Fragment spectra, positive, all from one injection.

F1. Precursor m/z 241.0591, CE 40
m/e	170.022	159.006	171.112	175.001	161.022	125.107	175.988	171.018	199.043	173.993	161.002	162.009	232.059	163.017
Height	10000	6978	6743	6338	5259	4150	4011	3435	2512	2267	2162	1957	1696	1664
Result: No confident match or formula. The spectrum may be mixed. Eluted at 20.1 min.

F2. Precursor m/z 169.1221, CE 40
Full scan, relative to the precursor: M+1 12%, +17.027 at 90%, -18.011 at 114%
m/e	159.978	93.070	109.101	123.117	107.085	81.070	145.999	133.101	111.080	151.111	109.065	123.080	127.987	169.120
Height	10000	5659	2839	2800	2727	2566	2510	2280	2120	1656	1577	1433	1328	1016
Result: C10H17O2+; most likely C10H16O2 as [M+H]+. No structure assigned. Estimated probability 0.96. Eluted at 20.1 min.
Annotated peaks: 151.111: C10H15O+ (loss of H2O); 133.101: C10H13+ (loss of 2 H2O); 123.117: C9H15+ (loss of CH2O2); 123.080: C8H11O+ (loss of C2H6O); 111.080: C7H11O+ (loss of C3H6O); 109.101: C8H13+ (loss of C2H4O2); 109.065: C7H9O+ (loss of C3H8O); 107.085: C8H11+ (loss of C2H6O2); 93.070: C7H9+ (loss of C3H8O2); 81.070: C6H9+ (loss of C4H8O2)

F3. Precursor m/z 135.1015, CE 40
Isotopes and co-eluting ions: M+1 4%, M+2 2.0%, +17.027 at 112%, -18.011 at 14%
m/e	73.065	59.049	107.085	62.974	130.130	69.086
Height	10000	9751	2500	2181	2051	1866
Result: C6H15O3+; most likely C6H14O3 as [M+H]+. No structure assigned. Estimated probability 0.74. Eluted at 20.1 min.
Annotated peaks: 73.065: C4H9O+ (loss of C2H6O2); 59.049: C3H7O+ (loss of C3H8O2)
Structure candidates for C6H14O3 [M+H]+, most likely first: Diglyme, COCCOCCOC: 0.44; 1,2,6-Hexanetriol, OCCCCC(O)CO: 0.15; 1-(1-methoxypropoxy)ethanol, CCC(OC)OC(C)O: 0.05; poly(propylene glycol) macromolecule, CC(O)COC(C)CO: 0.04; other: 0.32

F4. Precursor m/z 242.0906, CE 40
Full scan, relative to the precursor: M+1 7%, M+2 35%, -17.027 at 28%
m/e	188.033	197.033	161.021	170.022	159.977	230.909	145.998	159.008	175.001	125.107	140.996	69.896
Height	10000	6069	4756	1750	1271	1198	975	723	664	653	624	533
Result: Neutral losses: C2H7N to 197.033. Eluted at 20.1 min.

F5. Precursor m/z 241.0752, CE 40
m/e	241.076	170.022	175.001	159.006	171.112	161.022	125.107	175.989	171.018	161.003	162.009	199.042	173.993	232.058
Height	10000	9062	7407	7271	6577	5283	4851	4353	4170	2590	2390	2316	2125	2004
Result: Fragments with one fitting formula: 125.107 C7H13N2+. The spectrum may be mixed. Eluted at 20.1 min.

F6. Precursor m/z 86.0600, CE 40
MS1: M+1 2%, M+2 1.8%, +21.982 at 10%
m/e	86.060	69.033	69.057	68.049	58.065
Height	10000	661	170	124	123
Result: Tentatively 2-Pyrrolidinone, OC1=NCCC1 or a related isomer (C4H7NO, [M+H]+). Estimated probability 0.65. Eluted at 20.1 min.
Annotated peaks: 86.060: C4H8NO+ (precursor); 69.033: C4H5O+ (loss of NH3); 68.049: C4H6N+ (loss of H2O); 58.065: C3H8N+ (loss of CO)
Structure candidates, most likely first: 2-Pyrrolidinone, OC1=NCCC1 as [M+H]+: 0.32; gamma-Aminobutyric acid, NCCCC(=O)O as [M+H-H2O]+: 0.05; other: 0.63

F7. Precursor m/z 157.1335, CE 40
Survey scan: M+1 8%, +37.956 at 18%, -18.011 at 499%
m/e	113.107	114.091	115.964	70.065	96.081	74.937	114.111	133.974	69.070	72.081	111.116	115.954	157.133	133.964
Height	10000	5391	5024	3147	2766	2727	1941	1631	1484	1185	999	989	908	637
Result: C8H17N2O+; most likely C8H16N2O as [M+H]+. No structure assigned. Estimated probability 0.75. Eluted at 20.1 min.
Annotated peaks: 157.133: C8H17N2O+ (precursor); 114.091: C6H12NO+ (loss of C2H5N); 113.107: C6H13N2+ (loss of C2H4O); 96.081: C6H10N+ (loss of C2H7NO); 72.081: C4H10N+ (loss of C4H7NO); 70.065: C4H8N+ (loss of C4H9NO); 69.070: C5H9+ (loss of C3H8N2O)

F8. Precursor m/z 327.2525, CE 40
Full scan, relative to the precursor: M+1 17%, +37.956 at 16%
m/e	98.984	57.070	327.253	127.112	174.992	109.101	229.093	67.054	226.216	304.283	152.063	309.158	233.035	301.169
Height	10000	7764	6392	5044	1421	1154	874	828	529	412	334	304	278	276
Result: Composition C19H35O4+; not identified further. May be an in-source fragment. Estimated probability 0.98. Eluted at 20.1 min.
Annotated peaks: 327.253: C19H35O4+ (precursor); 127.112: C8H15O+; 109.101: C8H13+; 67.054: C5H7+; 57.070: C4H9+

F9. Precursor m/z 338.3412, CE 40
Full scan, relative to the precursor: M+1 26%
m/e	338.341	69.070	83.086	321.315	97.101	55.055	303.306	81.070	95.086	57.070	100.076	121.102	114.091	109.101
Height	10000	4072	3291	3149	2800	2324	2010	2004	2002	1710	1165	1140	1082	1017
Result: Composition C22H44NO+; not identified further. This scan alone may not settle the call. Estimated probability 0.98. Eluted at 20.1 min.
Annotated peaks: 338.341: C22H44NO+ (precursor); 321.315: C22H41O+ (loss of NH3); 121.102: C9H13+; 114.091: C6H12NO+; 109.101: C8H13+; 100.076: C5H10NO+; 97.101: C7H13+; 95.086: C7H11+; 83.086: C6H11+; 81.070: C6H9+; 69.070: C5H9+; 57.070: C4H9+; 55.055: C4H7+

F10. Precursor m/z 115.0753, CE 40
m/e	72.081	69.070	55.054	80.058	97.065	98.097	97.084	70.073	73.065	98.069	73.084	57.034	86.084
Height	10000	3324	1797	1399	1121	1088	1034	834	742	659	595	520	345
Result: C6H11O2+; most likely C6H10O2 as [M+H]+. No structure assigned. The spectrum may be mixed. Eluted at 20.1 min.

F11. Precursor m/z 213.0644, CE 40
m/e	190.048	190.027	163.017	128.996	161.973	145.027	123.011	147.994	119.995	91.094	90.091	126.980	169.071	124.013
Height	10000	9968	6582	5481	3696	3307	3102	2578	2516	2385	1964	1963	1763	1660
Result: Fragments with one fitting formula: 90.091 C4H12NO+. The spectrum may be mixed. Eluted at 20.1 min.

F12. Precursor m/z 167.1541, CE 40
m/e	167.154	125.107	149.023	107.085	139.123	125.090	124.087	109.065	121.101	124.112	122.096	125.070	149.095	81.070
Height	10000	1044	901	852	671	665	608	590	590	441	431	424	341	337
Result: Best ion formula, uncertain: C10H19N2+. Estimated probability 0.83. The spectrum may be mixed. Eluted at 20.1 min.
Annotated peaks: 167.154: C10H19N2+ (precursor); 139.123: C8H15N2+ (loss of C2H4); 125.107: C7H13N2+ (loss of C3H6); 124.112: C8H14N+ (loss of C2H5N); 122.096: C8H12N+ (loss of C2H7N); 121.101: C9H13+ (loss of CH6N2); 107.085: C8H11+ (loss of C2H8N2); 81.070: C6H9+ (loss of C4H10N2)

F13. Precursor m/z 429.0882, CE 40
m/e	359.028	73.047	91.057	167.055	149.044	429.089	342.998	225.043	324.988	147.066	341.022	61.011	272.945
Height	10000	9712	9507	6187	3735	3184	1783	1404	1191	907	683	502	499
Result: Reads as siloxane background ion. Estimated probability 0.95. Eluted at 20.1 min.

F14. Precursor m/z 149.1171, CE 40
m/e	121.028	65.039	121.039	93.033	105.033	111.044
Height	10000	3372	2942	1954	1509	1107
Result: Best ion formula, uncertain: C7H17O3+. The spectrum may be mixed. Eluted at 20.1 min.

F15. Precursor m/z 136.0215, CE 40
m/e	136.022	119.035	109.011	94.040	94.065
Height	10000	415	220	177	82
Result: Best ion formula, uncertain: C7H6NS+. The spectrum may be mixed. Eluted at 20.2 min.

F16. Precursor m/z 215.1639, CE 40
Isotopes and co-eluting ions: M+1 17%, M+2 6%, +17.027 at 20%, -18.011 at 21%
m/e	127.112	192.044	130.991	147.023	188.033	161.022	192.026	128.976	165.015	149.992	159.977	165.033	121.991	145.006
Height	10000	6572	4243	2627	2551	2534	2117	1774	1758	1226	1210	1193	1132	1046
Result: Best ion formula, uncertain: C12H23O3+. Much of the strong signal is not assigned to this ion. Eluted at 20.2 min.

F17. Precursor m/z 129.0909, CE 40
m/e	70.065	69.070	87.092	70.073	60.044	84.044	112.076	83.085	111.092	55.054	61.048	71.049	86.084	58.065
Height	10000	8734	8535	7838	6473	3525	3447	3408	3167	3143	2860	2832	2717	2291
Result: Neutral losses: CH2O2 to 83.085, C2H4O2 to 69.070. Fragments with one fitting formula: 87.092 C4H11N2+, 84.044 C4H6NO+, 83.085 C6H11+, 71.049 C4H7O+, 70.065 C4H8N+, 69.070 C5H9+, 60.044 C2H6NO+, 58.065 C3H8N+, 55.054 C4H7+. The spectrum may be mixed. Eluted at 20.2 min.

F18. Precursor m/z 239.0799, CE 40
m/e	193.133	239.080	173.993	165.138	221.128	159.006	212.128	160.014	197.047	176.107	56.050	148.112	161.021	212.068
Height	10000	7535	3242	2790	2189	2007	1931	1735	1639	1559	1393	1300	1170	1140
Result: Fragments with one fitting formula: 56.050 C3H6N+. The spectrum may be mixed. Eluted at 20.2 min.

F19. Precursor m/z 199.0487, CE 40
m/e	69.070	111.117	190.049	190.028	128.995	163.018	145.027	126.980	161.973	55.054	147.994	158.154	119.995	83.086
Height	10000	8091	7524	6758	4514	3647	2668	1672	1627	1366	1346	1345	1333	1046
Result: Not annotated. The spectrum may be mixed. Eluted at 20.2 min.

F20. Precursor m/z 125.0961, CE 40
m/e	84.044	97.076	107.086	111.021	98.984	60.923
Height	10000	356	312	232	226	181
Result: Best ion formula, uncertain: C8H13O+. The spectrum may be mixed. Eluted at 20.2 min.

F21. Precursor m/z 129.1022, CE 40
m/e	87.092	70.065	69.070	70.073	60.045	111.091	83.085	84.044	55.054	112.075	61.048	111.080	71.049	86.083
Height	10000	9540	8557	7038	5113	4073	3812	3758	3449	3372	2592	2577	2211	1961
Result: Neutral losses: NH3 to 112.075, H2O to 111.091, C2H2O to 87.092, C2H7N to 84.044. Candidate ion formulas, none certain: C6H13N2O+ (score 0.97, explains 79%). If right, neutral C6H12N2O, [M+H]+. If C6H13N2O+: fragments: 112.075 C6H10NO+, 111.091 C6H11N2+, 87.092 C4H11N2+, 84.044 C4H6NO+, 71.049 C4H7O+, 70.065 C4H8N+, 69.070 C5H9+, 60.045 C2H6NO+, 55.054 C4H7+. The spectrum may be mixed. Eluted at 20.2 min.

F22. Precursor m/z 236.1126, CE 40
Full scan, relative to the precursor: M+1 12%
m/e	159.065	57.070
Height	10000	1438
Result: [M+NH4]+ of C9H14O6, probably triacetin, CC(=O)OCC(COC(C)=O)OC(C)=O. Estimated probability 0.77. Eluted at 20.2 min.
Annotated peaks: 159.065: C7H11O4+ (loss of C2H7NO2); 57.070: C4H9+
Structure candidates for C9H14O6 [M+NH4]+, most likely first: triacetin, CC(=O)OCC(COC(C)=O)OC(C)=O: 0.77; 1,1-diacetyloxypropan-2-yl acetate, CC(=O)OC(C)C(OC(C)=O)OC(C)=O: 0.04; other: 0.19

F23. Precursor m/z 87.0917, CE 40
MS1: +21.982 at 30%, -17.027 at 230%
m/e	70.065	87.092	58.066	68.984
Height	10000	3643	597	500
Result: C4H11N2+; most likely C4H10N2 as [M+H]+. No structure assigned. Estimated probability 0.76. Eluted at 20.2 min.
Annotated peaks: 87.092: C4H11N2+ (precursor); 70.065: C4H8N+ (loss of NH3); 58.066: C3H8N+ (loss of CH3N)
Structure candidates for C4H10N2 [M+H]+, most likely first: (1-methylaziridin-2-yl)methanamine, CN1CC1CN: 0.07; but-1-ene-1,1-diamine, CCC=C(N)N: 0.07; 2-(aminomethyl)cyclopropan-1-amine, NCC1CC1N: 0.04; other: 0.82

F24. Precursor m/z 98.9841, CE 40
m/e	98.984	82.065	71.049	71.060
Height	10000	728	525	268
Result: Best ion formula, uncertain: C2H4KO2+. May be an in-source fragment. The spectrum may be mixed. Eluted at 20.2 min.

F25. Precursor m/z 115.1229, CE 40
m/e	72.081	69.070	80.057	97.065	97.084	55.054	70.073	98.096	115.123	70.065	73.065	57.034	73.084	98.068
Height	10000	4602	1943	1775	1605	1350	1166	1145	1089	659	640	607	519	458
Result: C6H15N2+; most likely C6H14N2 as [M+H]+. No structure assigned. Estimated probability 0.72. The spectrum may be mixed. Eluted at 20.2 min.
Annotated peaks: 115.123: C6H15N2+ (precursor); 98.096: C6H12N+ (loss of NH3); 72.081: C4H10N+ (loss of C2H5N); 70.065: C4H8N+ (loss of C2H7N); 69.070: C5H9+ (loss of CH6N2); 55.054: C4H7+ (loss of C2H8N2)

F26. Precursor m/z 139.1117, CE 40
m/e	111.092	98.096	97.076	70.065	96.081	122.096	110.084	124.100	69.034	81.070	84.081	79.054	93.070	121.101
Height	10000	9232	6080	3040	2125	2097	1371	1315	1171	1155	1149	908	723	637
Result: Fragments with one fitting formula: 121.101 C9H13+, 111.092 C6H11N2+, 98.096 C6H12N+, 97.076 C5H9N2+, 96.081 C6H10N+, 93.070 C7H9+, 84.081 C5H10N+, 81.070 C6H9+, 79.054 C6H7+, 70.065 C4H8N+, 69.034 C4H5O+. The spectrum may be mixed. Eluted at 20.2 min.

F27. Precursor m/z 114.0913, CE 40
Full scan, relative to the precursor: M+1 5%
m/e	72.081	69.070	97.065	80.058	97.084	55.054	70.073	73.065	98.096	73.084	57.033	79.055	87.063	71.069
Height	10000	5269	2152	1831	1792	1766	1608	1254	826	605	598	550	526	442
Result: C6H12NO+; most likely C6H11NO as [M+H]+. No structure assigned. Estimated probability 0.71. Eluted at 20.2 min.
Annotated peaks: 97.065: C6H9O+ (loss of NH3); 79.055: C6H7+ (loss of H2O + NH3); 73.065: C4H9O+ (loss of C2H3N); 72.081: C4H10N+ (loss of C2H2O); 69.070: C5H9+ (loss of CH3NO); 57.033: C3H5O+ (loss of C3H7N); 55.054: C4H7+ (loss of C2H5NO)

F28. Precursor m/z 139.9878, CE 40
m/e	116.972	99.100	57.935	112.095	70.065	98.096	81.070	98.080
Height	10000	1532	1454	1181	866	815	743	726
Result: Not annotated. The spectrum may be mixed. Eluted at 20.2 min.

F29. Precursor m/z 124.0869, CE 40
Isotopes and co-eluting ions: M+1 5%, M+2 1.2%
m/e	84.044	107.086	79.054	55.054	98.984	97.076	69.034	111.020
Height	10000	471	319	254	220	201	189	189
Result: Best ion formula, uncertain: C6H10N3+. Much of the strong signal is not assigned to this ion. Eluted at 20.2 min.

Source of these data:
MS platform: Thermo Q Exactive HF-X Orbitrap
Sample metadata: run type: pooled QC; method: data-dependent MS/MS, positive mode; material: Brain; chromatography: HILIC; SeQuant ZIC- pHILIC (150 x 2.1mm,5um)
Study: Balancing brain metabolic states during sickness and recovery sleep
